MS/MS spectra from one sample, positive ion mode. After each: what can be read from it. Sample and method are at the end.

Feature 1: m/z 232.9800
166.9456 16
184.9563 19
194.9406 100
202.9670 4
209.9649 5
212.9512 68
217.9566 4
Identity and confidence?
Reads as inorganic or metal-containing ion. RT = 259 s

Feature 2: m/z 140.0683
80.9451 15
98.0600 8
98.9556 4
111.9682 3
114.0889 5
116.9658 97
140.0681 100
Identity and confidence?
Reads as inorganic or metal-containing ion. RT = 278 s

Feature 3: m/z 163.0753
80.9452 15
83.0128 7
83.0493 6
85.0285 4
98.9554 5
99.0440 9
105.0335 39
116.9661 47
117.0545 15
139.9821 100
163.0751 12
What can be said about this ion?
Ion formula C10H11O2+; adduct and structure open. May be an in-source fragment. Some main peaks are unassigned, so the spectrum may be mixed. RT = 271 s

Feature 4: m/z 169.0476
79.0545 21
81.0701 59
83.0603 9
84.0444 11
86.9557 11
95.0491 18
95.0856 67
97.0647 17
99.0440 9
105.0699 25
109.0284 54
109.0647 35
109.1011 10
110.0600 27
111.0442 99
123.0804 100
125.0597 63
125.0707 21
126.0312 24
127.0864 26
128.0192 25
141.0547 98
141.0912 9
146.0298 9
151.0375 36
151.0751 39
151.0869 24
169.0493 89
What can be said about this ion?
Mass differences fit H2O to 151.0375. RT = 257 s

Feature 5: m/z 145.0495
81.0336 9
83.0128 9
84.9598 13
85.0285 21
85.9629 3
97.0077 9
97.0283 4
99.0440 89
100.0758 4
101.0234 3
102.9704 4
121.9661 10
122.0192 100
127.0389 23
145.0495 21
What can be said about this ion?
Ion formula C6H9O4+; adduct and structure open. RT = 258 s.
Assigned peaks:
81.0336 C5H5O+ (CH2O2 + H2O lost)
83.0128 C4H3O2+ (C2H6O2 lost)
85.0285 C4H5O2+ (C2H4O2 lost)
97.0283 C5H5O2+ (CH4O2 lost)
99.0440 C5H7O2+ (CH2O2 lost)
127.0389 C6H7O3+ (H2O lost)
145.0495 C6H9O4+ precursor

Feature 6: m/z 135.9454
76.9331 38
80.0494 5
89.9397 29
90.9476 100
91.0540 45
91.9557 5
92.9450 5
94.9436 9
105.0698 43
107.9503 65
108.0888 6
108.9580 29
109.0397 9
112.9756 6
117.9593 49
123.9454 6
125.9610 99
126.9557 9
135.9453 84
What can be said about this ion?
Reads as inorganic or metal-containing ion. RT = 286 s

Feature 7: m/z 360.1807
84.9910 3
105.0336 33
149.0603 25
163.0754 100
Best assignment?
Tentatively Di(propylene glycol) dibenzoate, CC(COCC(C)OC(=O)c1ccccc1)OC(=O)c1ccccc1 or a related isomer (C20H22O5, [M+NH4]+). RT = 278 s.
Assigned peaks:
105.0336 C7H5O+
149.0603 C9H9O2+
163.0754 C10H11O2+
Chance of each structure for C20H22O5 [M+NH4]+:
Di(propylene glycol) dibenzoate, CC(COCC(C)OC(=O)c1ccccc1)OC(=O)c1ccccc1, p=37%
2-(2-benzoyloxypropoxy)propyl benzoate, CC(COC(=O)c1ccccc1)OCC(C)OC(=O)c1ccccc1, p=16%
2-(1-benzoyloxypropan-2-yloxy)propyl benzoate, CC(COC(=O)c1ccccc1)OC(C)COC(=O)c1ccccc1, p=10%
3-(3-benzoyloxypropoxy)propyl benzoate, O=C(OCCCOCCCOC(=O)c1ccccc1)c1ccccc1, p=8%
not listed, p=29%

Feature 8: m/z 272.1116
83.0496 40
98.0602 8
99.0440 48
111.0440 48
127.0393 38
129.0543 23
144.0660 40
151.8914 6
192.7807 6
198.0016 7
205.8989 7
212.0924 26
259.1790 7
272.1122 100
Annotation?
By mass alone: 144.0660 C6H10NO3+, 127.0393 C6H7O3+, 98.0602 C5H8NO+, 83.0496 C5H7O+. Formula candidates: C12H18NO6+, score 0.47. RT = 282 s

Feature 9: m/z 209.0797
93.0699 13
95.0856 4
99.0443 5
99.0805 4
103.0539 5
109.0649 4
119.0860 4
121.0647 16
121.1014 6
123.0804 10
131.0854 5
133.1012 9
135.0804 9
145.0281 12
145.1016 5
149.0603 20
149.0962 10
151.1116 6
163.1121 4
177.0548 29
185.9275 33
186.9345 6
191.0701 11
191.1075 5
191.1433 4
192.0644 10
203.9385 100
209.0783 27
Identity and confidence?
Mass differences fit H2O to 191.0701, CH4O to 177.0548, C3H2O3 to 123.0804. By mass alone: 149.0962 C10H13O+, 133.1012 C10H13+, 121.1014 C9H13+, 93.0699 C7H9+. RT = 266 s

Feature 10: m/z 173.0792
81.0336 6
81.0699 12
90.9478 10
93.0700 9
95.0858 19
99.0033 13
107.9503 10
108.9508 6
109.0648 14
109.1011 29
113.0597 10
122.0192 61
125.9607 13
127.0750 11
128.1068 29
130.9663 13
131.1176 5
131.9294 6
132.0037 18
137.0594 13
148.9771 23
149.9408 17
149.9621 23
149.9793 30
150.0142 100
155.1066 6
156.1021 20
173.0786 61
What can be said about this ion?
Tentative composition C6H14NaO4+. This spectrum alone may not be enough to confirm it. Some main peaks are unassigned, so the spectrum may be mixed. RT = 258 s

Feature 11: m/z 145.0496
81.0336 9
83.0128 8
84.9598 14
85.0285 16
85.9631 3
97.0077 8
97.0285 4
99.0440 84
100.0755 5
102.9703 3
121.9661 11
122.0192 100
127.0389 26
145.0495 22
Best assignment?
Ion formula C6H9O4+; adduct and structure open. RT = 282 s.
Assigned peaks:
81.0336 C5H5O+ (CH2O2 + H2O lost)
83.0128 C4H3O2+ (C2H6O2 lost)
85.0285 C4H5O2+ (C2H4O2 lost)
99.0440 C5H7O2+ (CH2O2 lost)
127.0389 C6H7O3+ (H2O lost)
145.0495 C6H9O4+ precursor

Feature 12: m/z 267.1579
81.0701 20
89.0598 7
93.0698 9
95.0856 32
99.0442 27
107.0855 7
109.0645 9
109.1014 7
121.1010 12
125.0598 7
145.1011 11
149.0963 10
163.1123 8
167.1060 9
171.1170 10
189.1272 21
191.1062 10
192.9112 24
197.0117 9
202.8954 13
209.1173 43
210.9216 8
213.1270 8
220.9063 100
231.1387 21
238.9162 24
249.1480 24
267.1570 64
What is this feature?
Mass differences fit H2O to 249.1480, C6H10O4 to 121.1010. By mass alone: 163.1123 C11H15O+, 149.0963 C10H13O+, 145.1011 C11H13+, 121.1010 C9H13+, 109.1014 C8H13+, 107.0855 C8H11+, 99.0442 C5H7O2+, 95.0856 C7H11+, 93.0698 C7H9+, 89.0598 C4H9O2+, 81.0701 C6H9+. RT = 263 s

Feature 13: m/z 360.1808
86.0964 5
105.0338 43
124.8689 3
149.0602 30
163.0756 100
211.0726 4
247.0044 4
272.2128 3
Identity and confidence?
Tentative composition C20H26NO5+. RT = 249 s.
Assigned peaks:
105.0338 C7H5O+
149.0602 C9H9O2+
163.0756 C10H11O2+
Chance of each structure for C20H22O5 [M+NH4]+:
Di(propylene glycol) dibenzoate, CC(COCC(C)OC(=O)c1ccccc1)OC(=O)c1ccccc1, p=29%
2-(2-benzoyloxypropoxy)propyl benzoate, CC(COC(=O)c1ccccc1)OCC(C)OC(=O)c1ccccc1, p=19%
2-(1-benzoyloxypropan-2-yloxy)propyl benzoate, CC(COC(=O)c1ccccc1)OC(C)COC(=O)c1ccccc1, p=6%
3-(3-benzoyloxypropoxy)propyl benzoate, O=C(OCCCOCCCOC(=O)c1ccccc1)c1ccccc1, p=4%
not listed, p=42%

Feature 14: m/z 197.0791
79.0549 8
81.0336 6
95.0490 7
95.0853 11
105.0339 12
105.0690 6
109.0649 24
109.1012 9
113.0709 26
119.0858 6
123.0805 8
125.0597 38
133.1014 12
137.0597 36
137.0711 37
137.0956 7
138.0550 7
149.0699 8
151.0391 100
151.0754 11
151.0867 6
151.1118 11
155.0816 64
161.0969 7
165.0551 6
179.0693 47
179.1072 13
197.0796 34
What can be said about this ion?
Tentative composition C8H14NaO4+. This spectrum alone may not be enough to confirm it. Some main peaks are unassigned, so the spectrum may be mixed. RT = 277 s

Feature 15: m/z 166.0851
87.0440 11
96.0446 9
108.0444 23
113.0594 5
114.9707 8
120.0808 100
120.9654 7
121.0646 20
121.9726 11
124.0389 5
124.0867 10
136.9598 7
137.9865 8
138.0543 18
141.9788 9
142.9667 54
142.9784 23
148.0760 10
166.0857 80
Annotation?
Tentative composition C9H12NO2+. This spectrum alone may not be enough to confirm it. RT = 278 s.
Assigned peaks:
87.0440 C4H7O2+ (C5H5N lost)
96.0446 C5H6NO+ (C4H6O lost)
108.0444 C6H6NO+ (C3H6O lost)
113.0594 C6H9O2+ (C3H3N lost)
120.0808 C8H10N+ (CH2O2 lost)
121.0646 C8H9O+ (CH3NO lost)
124.0389 C6H6NO2+ (C3H6 lost)
138.0543 C7H8NO2+ (C2H4 lost)
148.0760 C9H10NO+ (H2O lost)
166.0857 C9H12NO2+ precursor
